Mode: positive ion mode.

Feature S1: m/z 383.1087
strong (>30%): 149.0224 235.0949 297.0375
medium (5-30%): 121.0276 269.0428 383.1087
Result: Tentative composition C21H19O7+. RT 831 s.
Peaks:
121.0276 C7H5O2+
149.0224 C8H5O3+
235.0949 C13H15O4+
269.0428 C15H9O5+
297.0375 C16H9O6+ (C5H10O lost)
383.1087 precursor

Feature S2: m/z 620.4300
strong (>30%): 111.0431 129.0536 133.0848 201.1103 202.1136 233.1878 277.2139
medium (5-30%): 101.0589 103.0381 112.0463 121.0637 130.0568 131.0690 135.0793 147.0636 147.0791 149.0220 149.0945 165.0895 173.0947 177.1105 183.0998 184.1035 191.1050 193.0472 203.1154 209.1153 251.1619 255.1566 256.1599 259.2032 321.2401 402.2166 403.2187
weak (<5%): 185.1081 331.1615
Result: Ion C32H62NO10+, likely [M+NH4]+ of C32H58O10; structure open. This scan alone may not settle the call. RT 838 s.
Structure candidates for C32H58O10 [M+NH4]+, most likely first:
Igepal CA, CC(C)(C)CC(C)(C)c1ccc(OCCOCCOCCOCCOCCOCCOCCOCCOCCO)cc1 (30%)
CCCCCCCCc1ccc(OCCOCCOCCOCCOCCOCCOCCOCCOCCO)cc1 (10%)
something else (60%)
Peaks:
101.0589 C5H9O2+
103.0381 C4H7O3+
111.0431 C6H7O2+
121.0637 C8H9O+
129.0536 C6H9O3+
131.0690 C6H11O3+
133.0848 C6H13O3+
135.0793 C9H11O+
147.0636 C6H11O4+
147.0791 C10H11O+
149.0220 C8H5O3+
149.0945 C10H13O+
165.0895 C10H13O2+
173.0947 C12H13O+
177.1105 C8H17O4+
183.0998 C10H15O3+
191.1050 C12H15O2+
193.0472 C10H9O4+
201.1103 C10H17O4+
209.1153 C12H17O3+
233.1878 C16H25O+
251.1619 C15H23O3+
255.1566 C14H23O4+
259.2032 C18H27O+
277.2139 C18H29O2+
321.2401 C20H33O3+

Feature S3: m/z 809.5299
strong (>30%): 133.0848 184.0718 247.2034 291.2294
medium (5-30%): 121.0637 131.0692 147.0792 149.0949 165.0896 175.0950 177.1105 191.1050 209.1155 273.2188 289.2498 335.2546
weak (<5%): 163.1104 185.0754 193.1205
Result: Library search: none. No formula scored well. Small ions: 149.0949 C10H13O+, 133.0848 C6H13O3+, 131.0692 C6H11O3+, 121.0637 C8H9O+. RT 832 s.

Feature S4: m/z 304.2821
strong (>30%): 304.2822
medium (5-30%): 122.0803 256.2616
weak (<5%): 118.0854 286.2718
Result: [M+H]+ of C17H37NO3; a weak lead is N,N-bis(2-hydroxyethyl)tridecan-1-amine oxide, CCCCCCCCCCCCC[N+]([O-])(CCO)CCO or something close to it. RT 829 s.
Structure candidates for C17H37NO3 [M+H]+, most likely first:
N,N-bis(2-hydroxyethyl)tridecan-1-amine oxide, CCCCCCCCCCCCC[N+]([O-])(CCO)CCO (39%)
something else (61%)
Peaks:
118.0854 C5H12NO2+
122.0803 C4H12NO3+
256.2616 C16H34NO+ (CH4O2 lost)
286.2718 C17H36NO2+ (H2O lost)
304.2822 precursor

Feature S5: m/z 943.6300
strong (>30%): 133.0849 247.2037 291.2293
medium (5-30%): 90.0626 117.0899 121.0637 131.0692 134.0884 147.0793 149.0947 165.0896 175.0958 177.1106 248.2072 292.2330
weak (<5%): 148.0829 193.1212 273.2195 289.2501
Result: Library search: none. No formula scored well. Small ions: 165.0896 C10H13O2+, 149.0947 C10H13O+, 133.0849 C6H13O3+, 131.0692 C6H11O3+, 121.0637 C8H9O+, 117.0899 C6H13O2+. RT 831 s.

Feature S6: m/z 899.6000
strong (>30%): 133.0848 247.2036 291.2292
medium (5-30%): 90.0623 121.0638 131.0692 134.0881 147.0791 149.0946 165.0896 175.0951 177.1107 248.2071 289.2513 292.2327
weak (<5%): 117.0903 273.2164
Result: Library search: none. No formula scored well. Small ions: 149.0946 C10H13O+, 133.0848 C6H13O3+, 131.0692 C6H11O3+, 121.0638 C8H9O+. RT 834 s.

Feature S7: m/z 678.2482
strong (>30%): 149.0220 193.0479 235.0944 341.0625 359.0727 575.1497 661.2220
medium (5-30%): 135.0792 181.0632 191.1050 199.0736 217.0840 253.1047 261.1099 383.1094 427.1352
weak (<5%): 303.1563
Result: Ion C36H40NO12+, likely [M+NH4]+ of C36H36O12; structure open. RT 847 s.
Structure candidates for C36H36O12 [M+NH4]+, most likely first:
CC1(C)COC(=O)c2ccc(cc2)C(=O)OCCOC(=O)c2ccc(cc2)C(=O)OCC(C)(C)COC(=O)c2ccc(cc2)C(=O)OC1 (in silico) (6%)
CC1(C)COC(=O)c2cccc(c2)C(=O)OCCOC(=O)c2cccc(c2)C(=O)OCC(C)(C)COC(=O)c2cccc(c2)C(=O)OC1 (in silico) (5%)
something else (89%)
Peaks:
135.0792 C9H11O+
149.0220 C8H5O3+
181.0632 C13H9O+
191.1050 C12H15O2+
193.0479 C10H9O4+
199.0736 C13H11O2+
217.0840 C13H13O3+
235.0944 C13H15O4+
253.1047 C13H17O5+
261.1099 C15H17O4+
303.1563 C18H23O4+
341.0625 C18H13O7+
359.0727 C18H15O8+
383.1094 C21H19O7+
427.1352 C23H23O8+
575.1497 C31H27O11+
661.2220 C36H37O12+ (NH3 lost)

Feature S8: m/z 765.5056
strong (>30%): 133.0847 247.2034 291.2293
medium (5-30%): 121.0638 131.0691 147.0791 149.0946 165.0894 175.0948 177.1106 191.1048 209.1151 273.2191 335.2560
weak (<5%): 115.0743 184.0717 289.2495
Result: Tentative composition C38H73N2O13+. RT 837 s.
Peaks:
115.0743 C6H11O2+
121.0638 C8H9O+
131.0691 C6H11O3+
133.0847 C6H13O3+
147.0791 C10H11O+
149.0946 C10H13O+
165.0894 C10H13O2+
175.0948 C8H15O4+
177.1106 C8H17O4+
191.1048 C12H15O2+
209.1151 C12H17O3+
247.2034 C17H27O+
273.2191 C19H29O+
289.2495 C20H33O+
291.2293 C19H31O2+
335.2560 C21H35O3+

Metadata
Organism: Homo sapiens
Instrument: LTQ Orbitrap Velos
Preparation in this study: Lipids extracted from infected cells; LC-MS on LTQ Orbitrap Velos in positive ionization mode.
Dose: MOI 5
Strain: 2B4
Treatment: icSARS-CoV delta ORF6 mutant infection
Time: 24 h post-infection
Method: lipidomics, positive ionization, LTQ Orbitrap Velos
Material: cells
Title: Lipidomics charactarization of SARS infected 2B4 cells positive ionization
